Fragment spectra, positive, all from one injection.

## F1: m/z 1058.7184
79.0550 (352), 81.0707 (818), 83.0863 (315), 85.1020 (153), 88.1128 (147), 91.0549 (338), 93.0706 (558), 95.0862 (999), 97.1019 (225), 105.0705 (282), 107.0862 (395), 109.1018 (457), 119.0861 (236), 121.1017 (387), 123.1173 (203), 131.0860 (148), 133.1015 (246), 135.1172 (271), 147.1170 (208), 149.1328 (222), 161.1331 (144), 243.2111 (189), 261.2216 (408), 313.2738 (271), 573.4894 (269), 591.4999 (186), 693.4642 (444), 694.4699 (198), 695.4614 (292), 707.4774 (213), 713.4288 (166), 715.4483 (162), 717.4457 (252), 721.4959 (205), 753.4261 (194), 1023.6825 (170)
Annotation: Mass differences fit H2O + NH3 to 1023.6825. Small ions: 161.1331 C12H17+, 149.1328 C11H17+, 135.1172 C10H15+, 133.1015 C10H13+, 131.0860 C10H11+, 123.1173 C9H15+, 121.1017 C9H13+, 119.0861 C9H11+, 109.1018 C8H13+, 107.0862 C8H11+, 105.0705 C8H9+, 97.1019 C7H13+, 95.0862 C7H11+, 93.0706 C7H9+, 91.0549 C7H7+, 88.1128 C5H14N+, 85.1020 C6H13+, 83.0863 C6H11+, 81.0707 C6H9+, 79.0550 C6H7+. Commonly read as 91.0549 (benzyl or tropylium), though other structures fit. Formula: undetermined. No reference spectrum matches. Retention time: 13.9 min.

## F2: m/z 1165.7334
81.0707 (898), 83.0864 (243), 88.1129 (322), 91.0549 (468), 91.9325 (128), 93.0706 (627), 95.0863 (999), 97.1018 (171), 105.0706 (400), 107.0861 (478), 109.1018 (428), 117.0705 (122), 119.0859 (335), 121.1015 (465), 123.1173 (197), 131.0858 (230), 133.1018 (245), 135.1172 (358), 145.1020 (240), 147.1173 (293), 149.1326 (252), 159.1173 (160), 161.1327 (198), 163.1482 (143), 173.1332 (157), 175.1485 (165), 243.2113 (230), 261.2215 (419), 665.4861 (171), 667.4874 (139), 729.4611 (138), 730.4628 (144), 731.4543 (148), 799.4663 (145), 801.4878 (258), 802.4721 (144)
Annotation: Small ions: 173.1332 C13H17+, 159.1173 C12H15+, 147.1173 C11H15+, 145.1020 C11H13+, 135.1172 C10H15+, 133.1018 C10H13+, 131.0858 C10H11+, 123.1173 C9H15+, 121.1015 C9H13+, 119.0859 C9H11+, 117.0705 C9H9+, 109.1018 C8H13+, 107.0861 C8H11+, 105.0706 C8H9+, 97.1018 C7H13+, 95.0863 C7H11+, 93.0706 C7H9+, 91.0549 C7H7+, 88.1129 C5H14N+, 83.0864 C6H11+, 81.0707 C6H9+. Commonly read as 91.0549 (benzyl or tropylium), though other structures fit. Formula: undetermined. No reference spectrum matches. Retention time: 13.9 min.

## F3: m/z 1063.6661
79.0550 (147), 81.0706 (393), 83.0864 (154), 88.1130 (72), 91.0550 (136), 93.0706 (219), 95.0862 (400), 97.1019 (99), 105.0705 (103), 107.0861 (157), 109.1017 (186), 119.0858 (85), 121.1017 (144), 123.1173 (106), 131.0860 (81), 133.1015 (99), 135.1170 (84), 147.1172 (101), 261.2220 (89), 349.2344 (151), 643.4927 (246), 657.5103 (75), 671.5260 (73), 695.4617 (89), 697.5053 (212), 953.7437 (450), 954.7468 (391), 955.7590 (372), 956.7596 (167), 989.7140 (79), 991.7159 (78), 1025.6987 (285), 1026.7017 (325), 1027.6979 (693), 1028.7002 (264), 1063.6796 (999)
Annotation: Mass differences fit HCl to 1027.6979. Small ions: 147.1172 C11H15+, 135.1170 C10H15+, 133.1015 C10H13+, 131.0860 C10H11+, 123.1173 C9H15+, 121.1017 C9H13+, 119.0858 C9H11+, 109.1017 C8H13+, 107.0861 C8H11+, 105.0705 C8H9+, 97.1019 C7H13+, 95.0862 C7H11+, 93.0706 C7H9+, 91.0550 C7H7+, 88.1130 C5H14N+, 83.0864 C6H11+, 81.0706 C6H9+, 79.0550 C6H7+. Commonly read as 91.0550 (benzyl or tropylium), though other structures fit. Formula: undetermined. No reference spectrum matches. Retention time: 13.9 min.

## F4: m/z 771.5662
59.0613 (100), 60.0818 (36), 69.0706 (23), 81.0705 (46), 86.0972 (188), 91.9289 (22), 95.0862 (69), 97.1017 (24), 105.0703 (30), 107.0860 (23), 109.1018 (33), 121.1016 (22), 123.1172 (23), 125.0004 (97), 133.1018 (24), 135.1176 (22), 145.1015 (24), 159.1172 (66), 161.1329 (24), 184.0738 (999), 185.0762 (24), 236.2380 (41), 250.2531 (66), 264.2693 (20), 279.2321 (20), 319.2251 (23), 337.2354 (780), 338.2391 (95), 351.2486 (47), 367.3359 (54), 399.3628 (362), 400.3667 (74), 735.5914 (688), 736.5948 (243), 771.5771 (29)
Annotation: Mass differences fit HCl to 735.5914. Small ions: 95.0862 C7H11+, 86.0972 C5H12N+, 59.0613 C2H7N2+. Formula: undetermined. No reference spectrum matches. Retention time: 13.9 min.

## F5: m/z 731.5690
59.0613 (330, C2H7N2+), 67.0551 (100, C5H7+), 69.0707 (111, C5H9+), 71.0864 (137, C5H11+), 79.0551 (52, C6H7+), 81.0707 (218, C6H9+), 83.0864 (123, C6H11+), 86.0972 (162, C5H12N+), 93.0706 (69, C7H9+), 95.0862 (204, C7H11+), 97.1020 (71, C7H13+), 99.0811 (60, C6H11O+), 105.0704 (44, C8H9+), 107.0860 (71, C8H11+), 109.1017 (110, C8H13+), 119.0857 (48, C9H11+), 121.1017 (67, C9H13+), 123.1171 (50, C9H15+), 125.0003 (93, C2H6O4P+), 133.1013 (68, C10H13+), 135.1173 (47, C10H15+), 147.1172 (100, C11H15+), 159.1172 (109, C12H15+), 163.1487 (56, C12H19+), 173.1328 (51, C13H17+), 184.0738 (999), 195.0942 (74), 261.2214 (48, C18H29O+), 279.2325 (277, C18H31O2+), 297.2429 (140, C18H33O3+), 339.2892 (112, C21H39O3+), 340.2928 (51), 367.3367 (250), 368.3389 (47), 399.3622 (157), 403.3134 (199, C21H44N2O3P+)
Annotation: Likely the lipid SM 35:2;O3 (C40H79N2O7P, [M+H]+). A better scan would help confirm this. Retention time: 13.9 min.

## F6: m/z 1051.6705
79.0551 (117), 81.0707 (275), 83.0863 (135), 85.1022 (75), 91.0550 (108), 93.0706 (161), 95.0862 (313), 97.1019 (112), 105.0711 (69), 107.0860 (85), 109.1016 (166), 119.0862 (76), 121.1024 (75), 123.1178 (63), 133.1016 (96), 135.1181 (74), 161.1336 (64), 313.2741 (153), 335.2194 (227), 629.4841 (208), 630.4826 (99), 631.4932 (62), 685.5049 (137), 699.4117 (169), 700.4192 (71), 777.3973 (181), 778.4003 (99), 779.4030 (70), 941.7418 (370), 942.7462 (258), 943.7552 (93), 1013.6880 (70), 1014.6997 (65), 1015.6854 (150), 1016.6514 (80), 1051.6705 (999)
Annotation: Small ions: 161.1336 C12H17+, 135.1181 C10H15+, 133.1016 C10H13+, 123.1178 C9H15+, 121.1024 C9H13+, 119.0862 C9H11+, 109.1016 C8H13+, 107.0860 C8H11+, 105.0711 C8H9+, 97.1019 C7H13+, 95.0862 C7H11+, 93.0706 C7H9+, 91.0550 C7H7+, 85.1022 C6H13+, 83.0863 C6H11+, 81.0707 C6H9+, 79.0551 C6H7+. Commonly read as 91.0550 (benzyl or tropylium), though other structures fit. Formula: undetermined. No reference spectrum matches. Retention time: 13.9 min.

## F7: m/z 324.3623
55.0550 (47, C4H7+), 57.0707 (53, C4H9+), 59.0612 (19), 69.0708 (118, C5H9+), 71.0863 (19, C5H11+), 83.0862 (70, C6H11+), 84.9065 (11), 85.1018 (20, C6H13+), 88.1128 (20, C5H14N+), 91.9288 (90), 91.9350 (27), 97.1017 (58, C7H13+), 291.2127 (11), 298.0752 (12), 324.3629 (999, C22H46N+ precursor)
Annotation: Ion C22H46N+, likely [M+H]+ of C22H45N; structure open. Retention time: 13.9 min.
Candidates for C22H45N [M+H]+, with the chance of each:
- 0.23 docos-9-en-1-amine, CCCCCCCCCCCCC=CCCCCCCCCN
- 0.07 CCCCCCCCCCCCCCCCC1CCCC(C)N1 (in silico)
- 0.70 something else

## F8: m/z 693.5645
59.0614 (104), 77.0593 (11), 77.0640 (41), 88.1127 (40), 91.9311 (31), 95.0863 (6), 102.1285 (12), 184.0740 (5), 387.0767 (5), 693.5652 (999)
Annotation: Ion formula C40H78NaO7+; adduct and structure open. Another ion of the same compound would help confirm this. Retention time: 13.9 min.

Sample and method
Source: Homo sapiens
Instrument: Q-Exactive
Preparation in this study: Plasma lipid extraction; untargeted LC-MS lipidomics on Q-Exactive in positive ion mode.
Material: plasma
Clinical group: early-stage lung cancer
Method: positive mode LC-MS, Q-Exactive
Data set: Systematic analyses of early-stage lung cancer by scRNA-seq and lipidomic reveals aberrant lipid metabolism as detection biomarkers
